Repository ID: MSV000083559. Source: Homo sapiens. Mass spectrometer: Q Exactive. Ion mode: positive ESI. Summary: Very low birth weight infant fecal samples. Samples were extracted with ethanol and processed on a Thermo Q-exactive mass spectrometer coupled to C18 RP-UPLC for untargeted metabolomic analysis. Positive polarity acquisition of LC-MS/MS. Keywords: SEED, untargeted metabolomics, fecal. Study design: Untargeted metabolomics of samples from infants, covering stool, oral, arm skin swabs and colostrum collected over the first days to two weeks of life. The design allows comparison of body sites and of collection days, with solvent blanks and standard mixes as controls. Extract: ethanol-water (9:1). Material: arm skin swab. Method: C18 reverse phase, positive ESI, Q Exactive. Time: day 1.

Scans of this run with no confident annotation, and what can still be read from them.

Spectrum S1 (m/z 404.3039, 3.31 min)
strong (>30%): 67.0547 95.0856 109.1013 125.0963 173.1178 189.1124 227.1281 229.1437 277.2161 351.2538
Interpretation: Tentative composition C21H42NO6+. A better scan would help confirm this.
Peaks:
67.0547 = C5H7+
95.0856 = C7H11+
109.1013 = C8H13+
173.1178 = C9H17O3+
189.1124 = C9H17O4+
229.1437 = C12H21O4+
277.2161 = C18H29O2+
351.2538 = C21H35O4+ (loss of 2 H2O + NH3)

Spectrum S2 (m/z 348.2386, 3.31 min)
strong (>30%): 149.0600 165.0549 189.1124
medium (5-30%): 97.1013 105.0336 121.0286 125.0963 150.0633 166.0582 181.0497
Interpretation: C17H34NO6+; most likely C17H30O6 as [M+NH4]+. No structure assigned.
Peaks:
97.1013 = C7H13+
105.0336 = C7H5O+
121.0286 = C7H5O2+
149.0600 = C9H9O2+
165.0549 = C9H9O3+
181.0497 = C9H9O4+
189.1124 = C9H17O4+

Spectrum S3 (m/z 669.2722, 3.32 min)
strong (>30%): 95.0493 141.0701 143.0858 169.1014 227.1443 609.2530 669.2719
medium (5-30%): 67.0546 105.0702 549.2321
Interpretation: C30H46NaO15+; most likely C30H46O15 as [M+Na]+. No structure assigned. Another ion of the same compound would help confirm this.
Peaks:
67.0546 = C5H7+
95.0493 = C6H7O+
105.0702 = C8H9+
141.0701 = C11H9+
143.0858 = C11H11+
169.1014 = C13H13+
227.1443 = C16H19O+
609.2530 = C28H42NaO13+ (loss of C2H4O2)
669.2719 = precursor
